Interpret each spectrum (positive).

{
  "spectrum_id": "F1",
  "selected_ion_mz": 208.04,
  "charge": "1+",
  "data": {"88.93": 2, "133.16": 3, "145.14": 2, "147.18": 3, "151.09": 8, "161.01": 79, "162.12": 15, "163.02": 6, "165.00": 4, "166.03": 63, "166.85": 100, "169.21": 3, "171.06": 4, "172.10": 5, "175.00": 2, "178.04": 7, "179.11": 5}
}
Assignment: Likely inorganic or metal-containing ion. This scan alone may not settle the call. Elutes at 800 s.

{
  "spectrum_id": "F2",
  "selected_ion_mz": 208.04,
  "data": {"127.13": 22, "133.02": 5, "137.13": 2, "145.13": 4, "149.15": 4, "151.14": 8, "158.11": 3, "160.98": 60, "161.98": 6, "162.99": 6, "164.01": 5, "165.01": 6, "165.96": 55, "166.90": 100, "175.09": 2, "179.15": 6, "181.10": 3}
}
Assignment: Likely inorganic or metal-containing ion. This scan alone may not settle the call. Elutes at 794 s.

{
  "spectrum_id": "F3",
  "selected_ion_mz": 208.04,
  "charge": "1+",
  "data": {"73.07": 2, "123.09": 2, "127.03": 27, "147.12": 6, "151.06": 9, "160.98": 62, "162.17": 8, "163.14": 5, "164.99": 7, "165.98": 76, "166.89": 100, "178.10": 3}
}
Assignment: Likely inorganic or metal-containing ion. This scan alone may not settle the call. Elutes at 803 s.

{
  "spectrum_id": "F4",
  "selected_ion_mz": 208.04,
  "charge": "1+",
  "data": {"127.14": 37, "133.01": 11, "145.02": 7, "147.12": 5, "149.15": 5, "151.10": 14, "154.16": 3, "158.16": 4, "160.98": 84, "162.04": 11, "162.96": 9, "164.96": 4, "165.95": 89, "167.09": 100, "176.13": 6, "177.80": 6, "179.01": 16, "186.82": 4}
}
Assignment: Likely inorganic or metal-containing ion. This scan alone may not settle the call. Elutes at 795 s.

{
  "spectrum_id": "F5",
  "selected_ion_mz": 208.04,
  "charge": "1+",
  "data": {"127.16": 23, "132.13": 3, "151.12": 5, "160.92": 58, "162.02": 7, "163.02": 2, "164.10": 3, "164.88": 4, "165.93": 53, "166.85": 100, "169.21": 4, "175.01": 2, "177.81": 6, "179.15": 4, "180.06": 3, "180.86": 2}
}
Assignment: Likely inorganic or metal-containing ion. This scan alone may not settle the call. Elutes at 801 s.

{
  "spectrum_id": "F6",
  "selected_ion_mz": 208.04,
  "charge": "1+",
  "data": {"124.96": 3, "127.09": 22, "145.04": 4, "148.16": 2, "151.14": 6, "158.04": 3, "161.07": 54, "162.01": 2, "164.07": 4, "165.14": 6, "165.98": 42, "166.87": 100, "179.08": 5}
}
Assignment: Likely inorganic or metal-containing ion. This scan alone may not settle the call. Elutes at 805 s.

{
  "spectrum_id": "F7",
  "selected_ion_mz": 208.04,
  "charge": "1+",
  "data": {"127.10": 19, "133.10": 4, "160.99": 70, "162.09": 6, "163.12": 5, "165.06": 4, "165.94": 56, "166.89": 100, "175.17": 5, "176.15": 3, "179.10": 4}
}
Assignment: Likely inorganic or metal-containing ion. This scan alone may not settle the call. Elutes at 806 s.

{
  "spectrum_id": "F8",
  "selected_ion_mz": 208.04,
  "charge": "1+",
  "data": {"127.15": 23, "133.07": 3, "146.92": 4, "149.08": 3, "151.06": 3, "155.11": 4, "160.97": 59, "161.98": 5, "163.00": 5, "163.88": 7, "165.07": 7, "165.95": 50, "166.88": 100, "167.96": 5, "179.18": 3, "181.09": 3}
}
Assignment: Likely inorganic or metal-containing ion. This scan alone may not settle the call. Elutes at 792 s.

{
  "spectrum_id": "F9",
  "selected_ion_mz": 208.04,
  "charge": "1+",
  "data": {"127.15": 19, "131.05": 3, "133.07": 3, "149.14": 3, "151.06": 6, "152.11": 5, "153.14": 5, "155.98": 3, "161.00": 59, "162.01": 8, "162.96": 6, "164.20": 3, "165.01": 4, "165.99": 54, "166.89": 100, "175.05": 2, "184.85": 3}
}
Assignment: Likely inorganic or metal-containing ion. Elutes at 798 s.

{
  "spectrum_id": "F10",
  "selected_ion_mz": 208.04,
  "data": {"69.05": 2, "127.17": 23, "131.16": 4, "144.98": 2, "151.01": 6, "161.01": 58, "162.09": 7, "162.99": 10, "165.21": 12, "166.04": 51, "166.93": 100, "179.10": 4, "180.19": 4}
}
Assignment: Likely inorganic or metal-containing ion. This scan alone may not settle the call. Elutes at 804 s.

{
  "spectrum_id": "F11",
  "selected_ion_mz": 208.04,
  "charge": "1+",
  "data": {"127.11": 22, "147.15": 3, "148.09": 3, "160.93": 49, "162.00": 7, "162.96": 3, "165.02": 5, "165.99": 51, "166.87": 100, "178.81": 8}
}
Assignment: Likely inorganic or metal-containing ion. This scan alone may not settle the call. Elutes at 796 s.

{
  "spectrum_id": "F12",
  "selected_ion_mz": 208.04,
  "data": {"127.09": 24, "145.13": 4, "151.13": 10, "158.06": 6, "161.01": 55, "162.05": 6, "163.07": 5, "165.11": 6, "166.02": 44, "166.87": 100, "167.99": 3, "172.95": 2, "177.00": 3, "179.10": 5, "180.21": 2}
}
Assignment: Likely inorganic or metal-containing ion. This scan alone may not settle the call. Elutes at 793 s.

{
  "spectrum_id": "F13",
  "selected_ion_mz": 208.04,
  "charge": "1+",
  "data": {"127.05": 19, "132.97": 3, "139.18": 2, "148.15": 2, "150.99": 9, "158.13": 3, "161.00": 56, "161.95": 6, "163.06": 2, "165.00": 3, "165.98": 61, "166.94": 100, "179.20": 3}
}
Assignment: Likely inorganic or metal-containing ion. This scan alone may not settle the call. Elutes at 807 s.

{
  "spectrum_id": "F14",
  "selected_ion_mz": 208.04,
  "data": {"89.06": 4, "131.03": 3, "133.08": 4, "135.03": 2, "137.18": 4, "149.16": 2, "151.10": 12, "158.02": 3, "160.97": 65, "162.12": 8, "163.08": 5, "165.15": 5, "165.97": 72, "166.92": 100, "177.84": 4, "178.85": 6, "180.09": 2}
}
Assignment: Likely inorganic or metal-containing ion. This scan alone may not settle the call. Elutes at 798 s.

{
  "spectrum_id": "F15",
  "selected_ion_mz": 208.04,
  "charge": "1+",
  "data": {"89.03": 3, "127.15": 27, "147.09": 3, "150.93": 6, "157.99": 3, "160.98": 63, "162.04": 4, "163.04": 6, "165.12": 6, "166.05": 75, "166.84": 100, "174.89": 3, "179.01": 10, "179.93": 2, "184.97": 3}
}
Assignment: Likely inorganic or metal-containing ion. This scan alone may not settle the call. Elutes at 802 s.

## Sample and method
Source: Thalassiosira pseudonana
Acquired on: Thermo Scientific LTQ FT Ultra
Preparation in this study: Extracts reconstituted in 90:10 water:acetonitrile; reverse-phase Synergi Fusion-RP column; LTQ FT Ultra, ESI positive, m/z 100-1000.
Extract: 90:10 water:acetonitrile
Method: reverse phase LC, LTQ FT Ultra, ESI positive
Data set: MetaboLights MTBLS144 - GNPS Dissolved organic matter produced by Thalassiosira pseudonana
Keywords: Thalassiosira pseudonana
